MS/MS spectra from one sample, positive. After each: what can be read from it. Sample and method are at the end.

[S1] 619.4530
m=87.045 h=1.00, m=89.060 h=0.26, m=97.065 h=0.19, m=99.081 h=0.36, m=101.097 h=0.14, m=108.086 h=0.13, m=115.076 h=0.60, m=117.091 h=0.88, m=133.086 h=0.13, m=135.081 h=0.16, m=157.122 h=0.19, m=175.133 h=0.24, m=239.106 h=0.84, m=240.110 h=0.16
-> Small ions: 135.081 C9H11O+, 117.091 C6H13O2+, 115.076 C6H11O2+, 101.097 C6H13O+, 99.081 C6H11O+, 97.065 C6H9O+, 89.060 C4H9O2+, 87.045 C4H7O2+. Possible markers: 89.060 (polyethylene glycol unit). No formula scored well. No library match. RT = 36.8 min

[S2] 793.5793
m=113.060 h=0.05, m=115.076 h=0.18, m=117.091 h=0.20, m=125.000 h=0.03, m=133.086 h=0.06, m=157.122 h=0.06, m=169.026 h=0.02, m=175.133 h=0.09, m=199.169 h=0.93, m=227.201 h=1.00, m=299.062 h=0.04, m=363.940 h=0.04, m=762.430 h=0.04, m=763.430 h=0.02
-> Small ions: 117.091 C6H13O2+, 115.076 C6H11O2+. No formula scored well. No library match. RT = 36.6 min

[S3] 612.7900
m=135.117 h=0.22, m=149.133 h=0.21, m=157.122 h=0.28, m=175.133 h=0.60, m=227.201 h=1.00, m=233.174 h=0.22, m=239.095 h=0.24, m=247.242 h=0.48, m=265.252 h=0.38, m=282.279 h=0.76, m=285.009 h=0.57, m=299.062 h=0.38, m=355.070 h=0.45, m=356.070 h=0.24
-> Small ions: 149.133 C11H17+. No formula scored well. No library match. RT = 36.6 min

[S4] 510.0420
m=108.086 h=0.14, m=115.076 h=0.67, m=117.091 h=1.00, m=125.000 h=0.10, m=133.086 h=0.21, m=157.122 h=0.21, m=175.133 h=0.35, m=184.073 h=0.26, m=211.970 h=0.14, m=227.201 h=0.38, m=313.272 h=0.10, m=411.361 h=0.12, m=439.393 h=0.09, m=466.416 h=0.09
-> Small ions: 117.091 C6H13O2+, 115.076 C6H11O2+. No formula scored well. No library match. RT = 36.6 min

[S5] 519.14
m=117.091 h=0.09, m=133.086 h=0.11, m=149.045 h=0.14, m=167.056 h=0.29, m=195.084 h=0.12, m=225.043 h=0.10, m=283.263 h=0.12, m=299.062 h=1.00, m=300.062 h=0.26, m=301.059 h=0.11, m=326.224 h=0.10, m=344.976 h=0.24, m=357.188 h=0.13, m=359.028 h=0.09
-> Reads as siloxane background ion. RT = 36.6 min

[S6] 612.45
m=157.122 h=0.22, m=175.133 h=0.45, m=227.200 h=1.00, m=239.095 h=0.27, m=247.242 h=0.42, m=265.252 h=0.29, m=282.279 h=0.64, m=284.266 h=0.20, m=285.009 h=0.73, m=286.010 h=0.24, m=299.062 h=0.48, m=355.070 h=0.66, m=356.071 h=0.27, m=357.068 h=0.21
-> No formula scored well. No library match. RT = 36.8 min

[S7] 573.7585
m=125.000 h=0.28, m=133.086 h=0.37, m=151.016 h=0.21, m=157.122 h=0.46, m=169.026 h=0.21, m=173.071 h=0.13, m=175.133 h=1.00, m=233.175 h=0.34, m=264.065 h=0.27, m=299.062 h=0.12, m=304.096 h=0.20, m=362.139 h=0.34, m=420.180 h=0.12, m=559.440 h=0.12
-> No formula scored well. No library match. RT = 36.7 min

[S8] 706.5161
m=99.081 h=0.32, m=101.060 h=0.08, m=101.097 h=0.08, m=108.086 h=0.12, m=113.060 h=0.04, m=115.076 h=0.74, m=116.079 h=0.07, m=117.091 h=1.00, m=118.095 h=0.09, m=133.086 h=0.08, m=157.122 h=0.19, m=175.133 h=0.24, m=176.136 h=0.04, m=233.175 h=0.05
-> Small ions: 117.091 C6H13O2+, 115.076 C6H11O2+, 101.097 C6H13O+, 101.060 C5H9O2+, 99.081 C6H11O+. No formula scored well. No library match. RT = 36.8 min

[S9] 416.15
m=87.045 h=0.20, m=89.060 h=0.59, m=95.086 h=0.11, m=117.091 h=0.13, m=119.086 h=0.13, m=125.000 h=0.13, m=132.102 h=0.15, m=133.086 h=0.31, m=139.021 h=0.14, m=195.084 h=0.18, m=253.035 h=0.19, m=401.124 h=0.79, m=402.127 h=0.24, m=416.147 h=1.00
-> Small ions: 132.102 C6H14NO2+, 119.086 C9H11+, 117.091 C6H13O2+, 95.086 C7H11+, 89.060 C4H9O2+, 87.045 C4H7O2+. Possible markers: 89.060 (polyethylene glycol unit). No formula scored well. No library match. RT = 36.7 min

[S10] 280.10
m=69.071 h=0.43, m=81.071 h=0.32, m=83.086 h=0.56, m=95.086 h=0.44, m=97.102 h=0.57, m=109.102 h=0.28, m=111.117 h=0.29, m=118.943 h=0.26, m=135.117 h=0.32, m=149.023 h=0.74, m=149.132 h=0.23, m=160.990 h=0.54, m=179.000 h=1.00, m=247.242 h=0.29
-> Small ions: 111.117 C8H15+, 109.102 C8H13+, 97.102 C7H13+, 95.086 C7H11+, 83.086 C6H11+, 81.071 C6H9+, 69.071 C5H9+. No formula scored well. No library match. RT = 36.8 min

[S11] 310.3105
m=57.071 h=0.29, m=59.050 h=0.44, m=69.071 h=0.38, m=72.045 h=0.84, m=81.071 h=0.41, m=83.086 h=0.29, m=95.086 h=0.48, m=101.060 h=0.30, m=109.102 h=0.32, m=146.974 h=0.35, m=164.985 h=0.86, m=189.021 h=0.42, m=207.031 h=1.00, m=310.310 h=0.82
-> Small ions: 109.102 C8H13+, 101.060 C5H9O2+, 95.086 C7H11+, 83.086 C6H11+, 81.071 C6H9+, 72.045 C3H6NO+, 69.071 C5H9+, 59.050 C3H7O+. No formula scored well. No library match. RT = 36.6 min

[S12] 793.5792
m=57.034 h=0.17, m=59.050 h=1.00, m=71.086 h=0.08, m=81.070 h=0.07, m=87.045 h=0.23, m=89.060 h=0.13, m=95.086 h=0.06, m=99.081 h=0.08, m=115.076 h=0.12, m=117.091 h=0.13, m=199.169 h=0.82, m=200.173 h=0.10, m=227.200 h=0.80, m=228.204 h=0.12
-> Small ions: 117.091 C6H13O2+, 115.076 C6H11O2+, 99.081 C6H11O+, 95.086 C7H11+, 89.060 C4H9O2+, 87.045 C4H7O2+, 81.070 C6H9+, 71.086 C5H11+, 59.050 C3H7O+. No formula scored well. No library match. RT = 36.8 min

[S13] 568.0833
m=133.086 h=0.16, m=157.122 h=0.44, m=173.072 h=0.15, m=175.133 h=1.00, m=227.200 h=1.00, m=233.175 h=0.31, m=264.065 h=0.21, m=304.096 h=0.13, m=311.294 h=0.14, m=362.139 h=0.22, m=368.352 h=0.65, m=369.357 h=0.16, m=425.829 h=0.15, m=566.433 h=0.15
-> No formula scored well. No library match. RT = 36.7 min

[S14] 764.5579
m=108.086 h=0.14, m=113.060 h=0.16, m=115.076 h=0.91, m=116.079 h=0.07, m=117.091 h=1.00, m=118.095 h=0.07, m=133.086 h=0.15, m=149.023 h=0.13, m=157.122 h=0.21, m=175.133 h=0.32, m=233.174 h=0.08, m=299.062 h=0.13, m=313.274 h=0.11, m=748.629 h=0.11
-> Small ions: 117.091 C6H13O2+, 115.076 C6H11O2+, 113.060 C6H9O2+. No formula scored well. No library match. RT = 36.6 min

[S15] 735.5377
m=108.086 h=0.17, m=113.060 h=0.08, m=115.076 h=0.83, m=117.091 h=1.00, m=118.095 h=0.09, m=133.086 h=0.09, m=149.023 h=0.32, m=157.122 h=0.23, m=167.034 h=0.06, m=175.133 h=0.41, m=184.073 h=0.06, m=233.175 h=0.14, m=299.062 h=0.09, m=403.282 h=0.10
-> Small ions: 117.091 C6H13O2+, 115.076 C6H11O2+, 113.060 C6H9O2+. No formula scored well. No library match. RT = 36.9 min

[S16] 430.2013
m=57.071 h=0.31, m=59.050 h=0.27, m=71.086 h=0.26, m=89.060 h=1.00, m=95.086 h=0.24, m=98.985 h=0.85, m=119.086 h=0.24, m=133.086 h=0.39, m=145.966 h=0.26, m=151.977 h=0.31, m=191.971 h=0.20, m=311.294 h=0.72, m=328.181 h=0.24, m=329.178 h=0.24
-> Small ions: 119.086 C9H11+, 95.086 C7H11+, 89.060 C4H9O2+, 71.086 C5H11+, 59.050 C3H7O+. Possible markers: 89.060 (polyethylene glycol unit). No formula scored well. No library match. RT = 36.8 min

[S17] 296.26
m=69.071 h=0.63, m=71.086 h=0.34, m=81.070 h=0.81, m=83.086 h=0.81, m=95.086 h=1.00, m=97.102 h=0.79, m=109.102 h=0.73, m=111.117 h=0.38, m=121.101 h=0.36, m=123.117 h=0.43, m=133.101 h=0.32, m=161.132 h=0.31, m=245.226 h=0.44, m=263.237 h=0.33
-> Small ions: 123.117 C9H15+, 121.101 C9H13+, 111.117 C8H15+, 109.102 C8H13+, 97.102 C7H13+, 95.086 C7H11+, 83.086 C6H11+, 81.070 C6H9+, 71.086 C5H11+, 69.071 C5H9+. No formula scored well. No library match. RT = 36.8 min

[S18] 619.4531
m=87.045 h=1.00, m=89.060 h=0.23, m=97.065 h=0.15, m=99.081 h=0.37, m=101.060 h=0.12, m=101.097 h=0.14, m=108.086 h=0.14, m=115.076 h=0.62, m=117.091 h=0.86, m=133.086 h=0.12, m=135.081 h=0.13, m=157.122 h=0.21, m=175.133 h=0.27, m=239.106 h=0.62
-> Small ions: 117.091 C6H13O2+, 115.076 C6H11O2+, 101.097 C6H13O+, 101.060 C5H9O2+, 99.081 C6H11O+, 97.065 C6H9O+, 89.060 C4H9O2+, 87.045 C4H7O2+. Possible markers: 89.060 (polyethylene glycol unit). No formula scored well. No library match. RT = 36.6 min

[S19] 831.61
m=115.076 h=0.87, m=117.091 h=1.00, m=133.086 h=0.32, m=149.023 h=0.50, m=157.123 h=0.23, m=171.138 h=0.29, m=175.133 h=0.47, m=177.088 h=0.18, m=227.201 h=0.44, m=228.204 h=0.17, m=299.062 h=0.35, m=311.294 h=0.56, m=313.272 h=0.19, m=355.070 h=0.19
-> Small ions: 117.091 C6H13O2+, 115.076 C6H11O2+. No formula scored well. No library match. RT = 36.9 min

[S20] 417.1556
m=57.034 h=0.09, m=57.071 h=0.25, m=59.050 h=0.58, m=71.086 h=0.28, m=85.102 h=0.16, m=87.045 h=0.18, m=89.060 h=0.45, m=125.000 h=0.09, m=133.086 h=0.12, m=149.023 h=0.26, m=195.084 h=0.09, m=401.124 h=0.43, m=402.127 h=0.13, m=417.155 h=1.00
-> Small ions: 89.060 C4H9O2+, 87.045 C4H7O2+, 85.102 C6H13+, 71.086 C5H11+, 59.050 C3H7O+. Possible markers: 89.060 (polyethylene glycol unit). No formula scored well. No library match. RT = 36.8 min

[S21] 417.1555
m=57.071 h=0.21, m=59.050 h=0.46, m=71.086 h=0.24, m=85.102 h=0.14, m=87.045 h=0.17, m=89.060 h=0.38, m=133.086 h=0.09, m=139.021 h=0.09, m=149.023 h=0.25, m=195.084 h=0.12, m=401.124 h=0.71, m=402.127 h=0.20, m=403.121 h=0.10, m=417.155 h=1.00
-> Small ions: 89.060 C4H9O2+, 87.045 C4H7O2+, 85.102 C6H13+, 71.086 C5H11+. Possible markers: 89.060 (polyethylene glycol unit). No formula scored well. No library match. RT = 36.6 min

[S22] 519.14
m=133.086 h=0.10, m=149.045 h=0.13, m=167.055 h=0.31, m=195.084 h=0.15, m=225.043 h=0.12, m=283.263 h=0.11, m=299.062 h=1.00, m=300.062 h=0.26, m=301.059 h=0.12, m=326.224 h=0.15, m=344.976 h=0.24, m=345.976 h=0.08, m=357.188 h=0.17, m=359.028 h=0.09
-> Reads as siloxane background ion. RT = 36.8 min

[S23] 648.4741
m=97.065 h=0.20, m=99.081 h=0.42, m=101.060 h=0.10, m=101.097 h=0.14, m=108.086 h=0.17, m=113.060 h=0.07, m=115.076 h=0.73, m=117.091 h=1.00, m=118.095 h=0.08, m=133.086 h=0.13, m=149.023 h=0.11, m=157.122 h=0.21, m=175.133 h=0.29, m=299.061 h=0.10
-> Small ions: 117.091 C6H13O2+, 115.076 C6H11O2+, 113.060 C6H9O2+, 101.097 C6H13O+, 101.060 C5H9O2+, 99.081 C6H11O+, 97.065 C6H9O+. No formula scored well. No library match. RT = 36.7 min

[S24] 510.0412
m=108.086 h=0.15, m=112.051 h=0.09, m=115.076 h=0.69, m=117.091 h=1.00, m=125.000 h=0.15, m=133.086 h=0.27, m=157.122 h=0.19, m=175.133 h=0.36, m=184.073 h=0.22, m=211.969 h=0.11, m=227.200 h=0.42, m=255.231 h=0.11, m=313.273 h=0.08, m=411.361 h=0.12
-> Small ions: 117.091 C6H13O2+, 115.076 C6H11O2+, 112.051 C4H6N3O+. No formula scored well. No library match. RT = 36.8 min

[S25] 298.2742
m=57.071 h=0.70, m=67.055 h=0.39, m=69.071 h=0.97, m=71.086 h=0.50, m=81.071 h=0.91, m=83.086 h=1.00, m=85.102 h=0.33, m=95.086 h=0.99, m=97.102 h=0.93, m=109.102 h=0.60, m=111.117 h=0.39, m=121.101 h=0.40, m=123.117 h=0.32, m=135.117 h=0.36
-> Small ions: 123.117 C9H15+, 111.117 C8H15+, 109.102 C8H13+, 97.102 C7H13+, 95.086 C7H11+, 85.102 C6H13+, 83.086 C6H11+, 81.071 C6H9+, 71.086 C5H11+, 69.071 C5H9+, 67.055 C5H7+. No formula scored well. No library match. RT = 36.9 min

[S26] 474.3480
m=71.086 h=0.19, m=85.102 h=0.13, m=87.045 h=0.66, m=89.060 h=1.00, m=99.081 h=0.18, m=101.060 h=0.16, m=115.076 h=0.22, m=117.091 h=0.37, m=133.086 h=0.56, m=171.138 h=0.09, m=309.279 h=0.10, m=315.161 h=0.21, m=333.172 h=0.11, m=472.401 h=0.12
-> Small ions: 117.091 C6H13O2+, 115.076 C6H11O2+, 101.060 C5H9O2+, 99.081 C6H11O+, 89.060 C4H9O2+, 87.045 C4H7O2+, 85.102 C6H13+, 71.086 C5H11+. Possible markers: 89.060 (polyethylene glycol unit). No formula scored well. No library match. RT = 36.9 min

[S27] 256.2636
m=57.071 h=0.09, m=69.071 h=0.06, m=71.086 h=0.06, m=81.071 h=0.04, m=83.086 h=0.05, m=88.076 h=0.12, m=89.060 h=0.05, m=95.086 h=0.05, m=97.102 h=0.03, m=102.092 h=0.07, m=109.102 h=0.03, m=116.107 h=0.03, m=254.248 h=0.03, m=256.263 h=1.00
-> Small ions: 116.107 C6H14NO+, 102.092 C5H12NO+, 97.102 C7H13+, 88.076 C4H10NO+, 83.086 C6H11+, 71.086 C5H11+, 69.071 C5H9+. No formula scored well. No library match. RT = 36.7 min

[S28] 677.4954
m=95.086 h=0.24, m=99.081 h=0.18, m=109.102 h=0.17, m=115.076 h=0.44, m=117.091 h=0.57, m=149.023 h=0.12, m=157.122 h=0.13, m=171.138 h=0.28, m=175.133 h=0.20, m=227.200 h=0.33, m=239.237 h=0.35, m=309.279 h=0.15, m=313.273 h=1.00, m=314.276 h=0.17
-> Small ions: 117.091 C6H13O2+, 115.076 C6H11O2+, 109.102 C8H13+, 99.081 C6H11O+, 95.086 C7H11+. No formula scored well. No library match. RT = 36.9 min

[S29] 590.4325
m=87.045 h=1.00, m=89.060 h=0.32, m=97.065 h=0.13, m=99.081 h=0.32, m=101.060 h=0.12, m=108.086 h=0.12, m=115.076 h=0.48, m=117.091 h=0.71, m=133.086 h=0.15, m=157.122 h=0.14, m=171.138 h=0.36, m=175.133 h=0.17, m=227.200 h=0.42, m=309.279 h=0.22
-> Small ions: 117.091 C6H13O2+, 115.076 C6H11O2+, 101.060 C5H9O2+, 99.081 C6H11O+, 97.065 C6H9O+, 89.060 C4H9O2+, 87.045 C4H7O2+. Possible markers: 89.060 (polyethylene glycol unit). No formula scored well. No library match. RT = 36.8 min

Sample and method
Organism: Theonella swinhoei
Mass spectrometer: Q Exactive
Material: whole sponge
Strain: yellow chemotype
Study: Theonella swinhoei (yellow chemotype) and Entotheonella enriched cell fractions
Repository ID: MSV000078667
